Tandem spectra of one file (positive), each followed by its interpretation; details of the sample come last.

Scan(SpectrumId="S1", PrecursorMz=271.1871, mass=np.array([81.0704,85.1045,95.0709,95.0867,109.0997,109.1474,121.0480,151.1482,152.1444,169.1430,199.1005,211.1631,217.0927,240.0445,250.0799,252.1442,271.1845]), RelativeIntensity=np.array([22,7,8,44,14,5,7,100,6,6,6,6,7,10,6,7,9]), ann=["C6H9+","","","","","","","C11H19+","","","","","","","","","C13H28NaO4+ (precursor)"])
Assignment: Ion formula probably C13H28NaO4+. Possibly formed in the source. (p = 0.68). Observed at 348 s.

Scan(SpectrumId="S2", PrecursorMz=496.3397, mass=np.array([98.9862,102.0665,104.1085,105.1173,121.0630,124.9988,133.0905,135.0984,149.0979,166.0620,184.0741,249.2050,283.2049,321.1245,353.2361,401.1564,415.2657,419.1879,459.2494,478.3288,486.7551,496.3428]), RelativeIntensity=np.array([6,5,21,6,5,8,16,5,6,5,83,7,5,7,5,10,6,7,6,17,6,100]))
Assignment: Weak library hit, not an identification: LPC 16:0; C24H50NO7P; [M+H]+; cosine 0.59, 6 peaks. No formula scored well. Losses from the precursor: H2O to 478.3288. Observed at 348 s.

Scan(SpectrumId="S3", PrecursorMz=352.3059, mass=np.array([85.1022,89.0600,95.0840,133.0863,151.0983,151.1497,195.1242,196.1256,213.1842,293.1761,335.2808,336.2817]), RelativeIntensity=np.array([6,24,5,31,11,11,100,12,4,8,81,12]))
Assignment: Ion formula probably C18H42NO5+. This scan alone may not settle the call. Observed at 350 s.

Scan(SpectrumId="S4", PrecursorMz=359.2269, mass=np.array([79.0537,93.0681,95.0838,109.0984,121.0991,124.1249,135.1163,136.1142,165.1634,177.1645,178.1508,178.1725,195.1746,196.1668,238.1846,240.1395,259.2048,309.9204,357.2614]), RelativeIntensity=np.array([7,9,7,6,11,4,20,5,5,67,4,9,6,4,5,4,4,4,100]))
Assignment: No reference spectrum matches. No formula scored well. By mass alone: 165.1634 C12H21+, 135.1163 C10H15+, 79.0537 C6H7+. Observed at 357 s.

Scan(SpectrumId="S5", PrecursorMz=467.3578, mass=np.array([83.0856,85.0980,87.0447,89.0596,116.9380,133.0858,134.0878,141.1655,163.0310,177.1117,178.1156,185.1917,213.1866,221.1365,229.2211,273.2422,317.2720,327.1988,385.1861,407.2442,465.2946,467.3601]), RelativeIntensity=np.array([9,20,21,83,10,100,12,16,10,26,12,9,9,20,31,22,14,63,12,14,9,61]), ann=["C6H11+","","C4H7O2+","C4H9O2+","","","","","","","","","","","","C16H33O3+","","C14H31O8+","","","","C24H51O8+ (precursor)"])
Assignment: Ion C24H51O8+, likely [M+H]+ of C24H50O8; structure open. (p = 0.82). Observed at 355 s.
Chance of each structure for C24H50O8 [M+H]+: 0.29 CCCCCCCCCCOCCOCCOCCOCCOCCOCCOCCO; 0.13 OCCOCCOCCOCCCCCCCCCCCCOCCOCCOCCO; 0.04 CCCCCCCCCCC(O)COCCOCCOCCOCCOCCOCCO; 0.03 CC(C)CCCCCCCOCCOCCOCCOCCOCCOCCOCCO; 0.51 something else

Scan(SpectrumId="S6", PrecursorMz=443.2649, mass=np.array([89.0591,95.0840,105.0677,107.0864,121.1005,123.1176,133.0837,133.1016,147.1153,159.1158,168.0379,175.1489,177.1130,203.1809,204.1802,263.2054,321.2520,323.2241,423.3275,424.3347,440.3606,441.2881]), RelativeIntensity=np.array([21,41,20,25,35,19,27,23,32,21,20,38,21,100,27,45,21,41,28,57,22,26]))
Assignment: Ion formula probably C23H39O8+. This scan alone may not settle the call. Observed at 348 s.

Scan(SpectrumId="S7", PrecursorMz=748.5418, mass=np.array([87.0447,89.0593,131.0860,133.0858,141.0740,141.1640,169.1013,177.1127,199.1506,253.1970,313.2200,373.2343,385.1826,433.2610,649.4470,650.4561,671.3571,672.3835,673.3455,685.3517,731.5112,748.5432]), RelativeIntensity=np.array([4,39,5,33,5,10,5,14,5,7,7,6,5,5,23,7,9,8,10,7,7,100]), ann=["C4H7O2+","C4H9O2+","C10H11+","","","C10H21+","C13H13+","","","","","C23H33O4+","","","C34H65O11+","","","","","","C36H75O14+","C36H78NO14+ (precursor)"])
Assignment: Ion formula probably C36H78NO14+. (p = 0.68). Observed at 350 s.
Chance of each structure for C36H74O14 [M+NH4]+: 0.19 CCCCCCCCCCOCCOCCOCCOCCOCCOCCOCCOCCOCCOCCOCCOCCOCCO; 0.81 something else

Scan(SpectrumId="S8", PrecursorMz=792.5671, mass=np.array([89.0601,115.0769,117.0733,117.0912,133.0880,175.0958,175.1324,177.1116,349.2502,576.8868,621.3819,635.3839,655.3762,693.4700,694.4781,695.4794,756.7627,773.5609,774.5710,775.5405,790.5909,792.5698]), RelativeIntensity=np.array([24,7,4,21,37,5,14,22,4,4,4,9,5,11,10,5,4,8,5,20,58,100]), ann=["C4H9O2+","","","C6H13O2+","","C8H15O4+","C9H19O3+","","C25H33O+","","","C28H59O15+","","","","","","","","C38H79O15+","","C38H82NO15+ (precursor)"])
Assignment: Ion formula probably C38H82NO15+. (p = 0.58). Observed at 350 s.

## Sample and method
Organism or sample type: Homo sapiens
Instrument: maXis impact HD
Study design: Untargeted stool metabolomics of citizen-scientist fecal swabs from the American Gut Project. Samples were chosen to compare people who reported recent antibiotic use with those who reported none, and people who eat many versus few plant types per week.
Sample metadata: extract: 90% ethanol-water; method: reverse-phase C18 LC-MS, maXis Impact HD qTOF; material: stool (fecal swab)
Title: American Gut Phase 1 - Metabolomics
MassIVE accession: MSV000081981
